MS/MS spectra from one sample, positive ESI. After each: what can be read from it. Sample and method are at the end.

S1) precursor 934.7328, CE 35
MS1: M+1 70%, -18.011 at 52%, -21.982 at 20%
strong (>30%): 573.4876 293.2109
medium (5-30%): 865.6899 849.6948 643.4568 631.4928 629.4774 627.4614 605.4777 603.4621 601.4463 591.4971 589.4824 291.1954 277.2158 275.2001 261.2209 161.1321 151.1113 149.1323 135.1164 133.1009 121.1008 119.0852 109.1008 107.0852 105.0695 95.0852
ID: By mass alone: 161.1321 C12H17+, 149.1323 C11H17+, 135.1164 C10H15+, 121.1008 C9H13+, 119.0852 C9H11+, 109.1008 C8H13+, 107.0852 C8H11+, 105.0695 C8H9+, 95.0852 C7H11+. Formula: undetermined. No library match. Eluted at 7.3 min.

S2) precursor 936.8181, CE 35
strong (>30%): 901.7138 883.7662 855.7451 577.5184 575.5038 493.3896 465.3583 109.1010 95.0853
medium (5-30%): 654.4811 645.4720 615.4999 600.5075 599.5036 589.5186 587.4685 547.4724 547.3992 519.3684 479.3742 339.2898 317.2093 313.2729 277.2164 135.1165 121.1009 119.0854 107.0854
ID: C57H110NO8+; most likely C57H106O8 as [M+NH4]+. No structure assigned. Estimated probability 0.75. The spectrum may be mixed. Eluted at 8.9 min.
Annotated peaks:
- m/z 855.7451 C55H99O6+ (C2H11NO2 lost)
- m/z 589.5186 C38H69O4+
- m/z 577.5184 C37H69O4+
- m/z 575.5038 C37H67O4+
- m/z 547.4724 C35H63O4+
- m/z 493.3896 C30H53O5+
- m/z 479.3742 C29H51O5+
- m/z 465.3583 C28H49O5+
- m/z 339.2898 C21H39O3+
- m/z 317.2093 C20H29O3+
- m/z 313.2729 C19H37O3+
- m/z 277.2164 C18H29O2+
- m/z 135.1165 C10H15+
- m/z 121.1009 C9H13+
- m/z 119.0854 C9H11+
- m/z 109.1010 C8H13+
- m/z 107.0854 C8H11+
- m/z 95.0853 C7H11+

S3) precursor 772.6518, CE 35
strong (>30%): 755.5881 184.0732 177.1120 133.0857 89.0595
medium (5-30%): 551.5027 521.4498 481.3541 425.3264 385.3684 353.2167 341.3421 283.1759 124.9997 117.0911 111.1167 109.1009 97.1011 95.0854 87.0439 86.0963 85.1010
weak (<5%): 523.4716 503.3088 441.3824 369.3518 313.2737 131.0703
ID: By mass alone: 117.0911 C6H13O2+, 111.1167 C8H15+, 109.1009 C8H13+, 97.1011 C7H13+, 95.0854 C7H11+, 89.0595 C4H9O2+, 87.0439 C4H7O2+, 86.0963 C5H12N+, 85.1010 C6H13+. Formula: undetermined. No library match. Eluted at 8.7 min.

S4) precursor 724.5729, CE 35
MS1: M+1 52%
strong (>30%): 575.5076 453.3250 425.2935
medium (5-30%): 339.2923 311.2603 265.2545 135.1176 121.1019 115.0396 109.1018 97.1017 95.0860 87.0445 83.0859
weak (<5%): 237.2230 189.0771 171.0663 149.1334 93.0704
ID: Ion formula probably C42H78NO8+. Estimated probability 0.83. Eluted at 8.1 min.
Annotated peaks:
- m/z 575.5076 C40H65NO+•
- m/z 339.2923 C24H37N+•
- m/z 311.2603 C22H33N+•
- m/z 121.1019 C9H13+
- m/z 115.0396 C5H7O3+
- m/z 109.1018 C8H13+
- m/z 97.1017 C7H13+
- m/z 95.0860 C7H11+
- m/z 93.0704 C7H9+
- m/z 87.0445 C4H7O2+
- m/z 83.0859 C6H11+

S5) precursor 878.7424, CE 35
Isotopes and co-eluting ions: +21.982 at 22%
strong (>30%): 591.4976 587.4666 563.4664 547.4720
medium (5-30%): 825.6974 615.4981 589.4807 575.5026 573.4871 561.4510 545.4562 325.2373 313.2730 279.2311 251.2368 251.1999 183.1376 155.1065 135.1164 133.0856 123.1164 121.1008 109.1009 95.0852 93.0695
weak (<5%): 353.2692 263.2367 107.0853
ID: By mass alone: 155.1065 C9H15O2+, 135.1164 C10H15+, 123.1164 C9H15+, 121.1008 C9H13+, 109.1009 C8H13+, 95.0852 C7H11+, 93.0695 C7H9+. Formula: undetermined. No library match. Eluted at 8.5 min.

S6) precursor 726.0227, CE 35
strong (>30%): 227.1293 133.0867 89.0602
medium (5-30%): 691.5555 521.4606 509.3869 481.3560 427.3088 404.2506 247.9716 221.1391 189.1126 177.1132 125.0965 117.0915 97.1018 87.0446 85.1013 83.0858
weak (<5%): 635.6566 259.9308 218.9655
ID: By mass alone: 125.0965 C8H13O+, 117.0915 C6H13O2+, 97.1018 C7H13+, 89.0602 C4H9O2+, 87.0446 C4H7O2+, 85.1013 C6H13+, 83.0858 C6H11+. Formula: undetermined. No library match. The spectrum may be mixed. Eluted at 7.6 min.

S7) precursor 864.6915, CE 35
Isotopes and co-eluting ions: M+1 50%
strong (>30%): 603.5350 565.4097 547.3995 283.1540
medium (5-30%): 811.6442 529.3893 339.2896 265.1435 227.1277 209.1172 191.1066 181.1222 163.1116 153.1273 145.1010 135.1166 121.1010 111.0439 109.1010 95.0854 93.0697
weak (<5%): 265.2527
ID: Ion formula probably C51H94NO9+. Another ion of the same compound would help confirm this. Estimated probability 0.62. Eluted at 8.7 min.
Annotated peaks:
- m/z 811.6442 C51H87O7+ (2 H2O + NH3 lost)
- m/z 603.5350 C39H71O4+
- m/z 565.4097 C33H57O7+
- m/z 547.3995 C33H55O6+
- m/z 339.2896 C21H39O3+
- m/z 283.1540 C15H23O5+
- m/z 265.2527 C18H33O+
- m/z 265.1435 C15H21O4+
- m/z 227.1277 C12H19O4+
- m/z 209.1172 C12H17O3+
- m/z 191.1066 C12H15O2+
- m/z 181.1222 C11H17O2+
- m/z 163.1116 C11H15O+
- m/z 153.1273 C10H17O+
- m/z 145.1010 C11H13+
- m/z 135.1166 C10H15+
- m/z 121.1010 C9H13+
- m/z 111.0439 C6H7O2+
- m/z 109.1010 C8H13+
- m/z 95.0854 C7H11+
- m/z 93.0697 C7H9+

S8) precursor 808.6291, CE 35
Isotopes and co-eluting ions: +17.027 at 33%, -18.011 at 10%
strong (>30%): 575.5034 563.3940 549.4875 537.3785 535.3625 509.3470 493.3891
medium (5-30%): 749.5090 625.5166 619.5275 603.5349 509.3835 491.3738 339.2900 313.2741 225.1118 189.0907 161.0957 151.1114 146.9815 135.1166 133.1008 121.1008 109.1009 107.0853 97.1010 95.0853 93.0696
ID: By mass alone: 151.1114 C10H15O+, 135.1166 C10H15+, 121.1008 C9H13+, 109.1009 C8H13+, 107.0853 C8H11+, 97.1010 C7H13+, 95.0853 C7H11+, 93.0696 C7H9+. Formula: undetermined. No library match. Eluted at 7.7 min.

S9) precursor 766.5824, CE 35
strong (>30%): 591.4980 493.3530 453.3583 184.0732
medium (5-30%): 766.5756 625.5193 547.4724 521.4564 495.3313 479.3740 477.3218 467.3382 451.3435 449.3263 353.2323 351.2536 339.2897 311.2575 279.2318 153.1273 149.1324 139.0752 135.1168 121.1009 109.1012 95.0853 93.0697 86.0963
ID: By mass alone: 153.1273 C10H17O+, 149.1324 C11H17+, 135.1168 C10H15+, 121.1009 C9H13+, 109.1012 C8H13+, 95.0853 C7H11+, 93.0697 C7H9+, 86.0963 C5H12N+. Formula: undetermined. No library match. Eluted at 6.9 min.

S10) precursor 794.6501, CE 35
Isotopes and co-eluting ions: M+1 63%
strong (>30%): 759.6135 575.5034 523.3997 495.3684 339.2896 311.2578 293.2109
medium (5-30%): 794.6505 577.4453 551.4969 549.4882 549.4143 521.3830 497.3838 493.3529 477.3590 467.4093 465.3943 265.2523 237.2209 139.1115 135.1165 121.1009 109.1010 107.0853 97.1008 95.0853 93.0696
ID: Ion formula probably C47H88NO8+. Eluted at 8.2 min.
Annotated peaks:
- m/z 794.6505 C47H88NO8+ (precursor)
- m/z 759.6135 C47H83O7+ (H2O + NH3 lost)
- m/z 577.4453 C35H61O6+
- m/z 575.5034 C37H67O4+
- m/z 549.4882 C35H65O4+
- m/z 549.4143 C33H57O6+
- m/z 523.3997 C31H55O6+
- m/z 521.3830 C31H53O6+
- m/z 497.3838 C29H53O6+
- m/z 495.3684 C29H51O6+
- m/z 493.3529 C29H49O6+
- m/z 477.3590 C29H49O5+
- m/z 467.4093 C29H55O4+
- m/z 465.3943 C29H53O4+
- m/z 339.2896 C21H39O3+
- m/z 311.2578 C19H35O3+
- m/z 293.2109 C18H29O3+
- m/z 265.2523 C18H33O+
- m/z 237.2209 C16H29O+
- m/z 139.1115 C9H15O+
- m/z 135.1165 C10H15+
- m/z 121.1009 C9H13+
- m/z 109.1010 C8H13+
- m/z 107.0853 C8H11+
- m/z 97.1008 C7H13+
- m/z 95.0853 C7H11+
- m/z 93.0696 C7H9+

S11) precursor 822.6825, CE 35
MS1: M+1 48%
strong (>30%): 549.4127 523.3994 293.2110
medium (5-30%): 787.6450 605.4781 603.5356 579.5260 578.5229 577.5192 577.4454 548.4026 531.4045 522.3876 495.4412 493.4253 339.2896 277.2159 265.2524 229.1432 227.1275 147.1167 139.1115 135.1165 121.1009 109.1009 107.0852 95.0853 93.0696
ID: Ion formula probably C49H92NO8+. Eluted at 9.0 min.
Annotated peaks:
- m/z 787.6450 C49H87O7+ (H2O + NH3 lost)
- m/z 605.4781 C37H65O6+
- m/z 603.5356 C39H71O4+
- m/z 577.5192 C37H69O4+
- m/z 577.4454 C35H61O6+
- m/z 549.4127 C33H57O6+
- m/z 523.3994 C31H55O6+
- m/z 495.4412 C31H59O4+
- m/z 493.4253 C31H57O4+
- m/z 339.2896 C21H39O3+
- m/z 293.2110 C18H29O3+
- m/z 277.2159 C18H29O2+
- m/z 265.2524 C18H33O+
- m/z 229.1432 C12H21O4+
- m/z 227.1275 C12H19O4+
- m/z 147.1167 C11H15+
- m/z 139.1115 C9H15O+
- m/z 135.1165 C10H15+
- m/z 121.1009 C9H13+
- m/z 109.1009 C8H13+
- m/z 107.0852 C8H11+
- m/z 95.0853 C7H11+
- m/z 93.0696 C7H9+

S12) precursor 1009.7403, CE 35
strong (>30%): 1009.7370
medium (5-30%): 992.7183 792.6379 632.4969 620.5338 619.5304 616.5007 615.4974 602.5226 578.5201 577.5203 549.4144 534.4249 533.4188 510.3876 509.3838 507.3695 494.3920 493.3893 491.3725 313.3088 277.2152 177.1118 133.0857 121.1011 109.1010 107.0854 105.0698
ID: By mass alone: 121.1011 C9H13+, 109.1010 C8H13+, 107.0854 C8H11+, 105.0698 C8H9+. Formula: undetermined. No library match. Eluted at 8.6 min.

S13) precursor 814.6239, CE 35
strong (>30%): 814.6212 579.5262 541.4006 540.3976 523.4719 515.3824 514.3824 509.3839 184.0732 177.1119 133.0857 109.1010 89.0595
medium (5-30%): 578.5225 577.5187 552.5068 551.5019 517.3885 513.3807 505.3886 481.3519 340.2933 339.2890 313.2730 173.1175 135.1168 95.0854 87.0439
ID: By mass alone: 173.1175 C9H17O3+, 135.1168 C10H15+, 109.1010 C8H13+, 95.0854 C7H11+, 89.0595 C4H9O2+, 87.0439 C4H7O2+. Formula: undetermined. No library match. Eluted at 8.5 min.

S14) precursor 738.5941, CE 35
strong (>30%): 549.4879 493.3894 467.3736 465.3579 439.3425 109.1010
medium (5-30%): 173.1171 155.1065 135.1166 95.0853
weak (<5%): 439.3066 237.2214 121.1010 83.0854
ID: By mass alone: 173.1171 C9H17O3+, 155.1065 C9H15O2+, 135.1166 C10H15+, 109.1010 C8H13+, 95.0853 C7H11+. Formula: undetermined. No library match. Eluted at 8.8 min.

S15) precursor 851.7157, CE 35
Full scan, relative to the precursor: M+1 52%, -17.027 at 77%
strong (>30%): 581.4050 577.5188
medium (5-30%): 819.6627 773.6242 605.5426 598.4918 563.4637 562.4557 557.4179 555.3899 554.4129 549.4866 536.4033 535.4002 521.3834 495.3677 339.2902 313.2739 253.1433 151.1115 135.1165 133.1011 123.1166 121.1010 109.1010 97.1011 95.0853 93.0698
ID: By mass alone: 151.1115 C10H15O+, 135.1165 C10H15+, 123.1166 C9H15+, 121.1010 C9H13+, 109.1010 C8H13+, 97.1011 C7H13+, 95.0853 C7H11+, 93.0698 C7H9+. Formula: undetermined. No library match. Eluted at 8.8 min.

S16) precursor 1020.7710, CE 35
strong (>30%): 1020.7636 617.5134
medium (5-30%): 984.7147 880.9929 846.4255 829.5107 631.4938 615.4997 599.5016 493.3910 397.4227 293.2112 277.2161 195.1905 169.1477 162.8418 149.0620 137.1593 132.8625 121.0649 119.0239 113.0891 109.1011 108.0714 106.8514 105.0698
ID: By mass alone: 121.0649 C8H9O+, 109.1011 C8H13+, 105.0698 C8H9+. Formula: undetermined. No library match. Eluted at 7.2 min.

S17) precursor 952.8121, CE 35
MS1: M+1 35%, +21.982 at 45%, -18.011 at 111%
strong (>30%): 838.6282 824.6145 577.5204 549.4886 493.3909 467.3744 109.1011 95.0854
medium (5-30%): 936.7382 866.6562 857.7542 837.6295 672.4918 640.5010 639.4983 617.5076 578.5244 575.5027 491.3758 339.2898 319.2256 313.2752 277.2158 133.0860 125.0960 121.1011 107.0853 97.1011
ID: By mass alone: 125.0960 C8H13O+, 121.1011 C9H13+, 109.1011 C8H13+, 107.0853 C8H11+, 97.1011 C7H13+, 95.0854 C7H11+. Formula: undetermined. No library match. Eluted at 8.9 min.

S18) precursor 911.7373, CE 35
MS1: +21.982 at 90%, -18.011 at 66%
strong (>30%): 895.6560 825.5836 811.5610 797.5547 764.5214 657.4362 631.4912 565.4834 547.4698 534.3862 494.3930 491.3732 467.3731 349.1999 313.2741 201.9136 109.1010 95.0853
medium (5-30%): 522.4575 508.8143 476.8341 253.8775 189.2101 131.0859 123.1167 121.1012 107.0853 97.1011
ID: By mass alone: 131.0859 C10H11+, 123.1167 C9H15+, 121.1012 C9H13+, 109.1010 C8H13+, 107.0853 C8H11+, 97.1011 C7H13+, 95.0853 C7H11+. Formula: undetermined. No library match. Eluted at 6.9 min.

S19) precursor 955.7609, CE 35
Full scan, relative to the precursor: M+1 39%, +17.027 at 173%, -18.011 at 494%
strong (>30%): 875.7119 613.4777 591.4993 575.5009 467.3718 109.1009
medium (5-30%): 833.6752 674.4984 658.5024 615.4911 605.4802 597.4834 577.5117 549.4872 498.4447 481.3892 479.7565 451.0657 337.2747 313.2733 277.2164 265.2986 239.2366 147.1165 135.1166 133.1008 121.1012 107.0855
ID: Ion formula probably C62H100NO6+. What was isolated is the M+1 isotope of that ion. Estimated probability 0.71. Eluted at 7.8 min.

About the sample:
Organism or sample type: Homo sapiens
MS platform: Obitrap ID-X Tribrid
Decomposition stage: Fresh
Material: tibial bone
Method: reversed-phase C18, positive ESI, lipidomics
Time: 2-10 days (fresh, pre-placement)
Clinical group: deceased body donor
Dataset: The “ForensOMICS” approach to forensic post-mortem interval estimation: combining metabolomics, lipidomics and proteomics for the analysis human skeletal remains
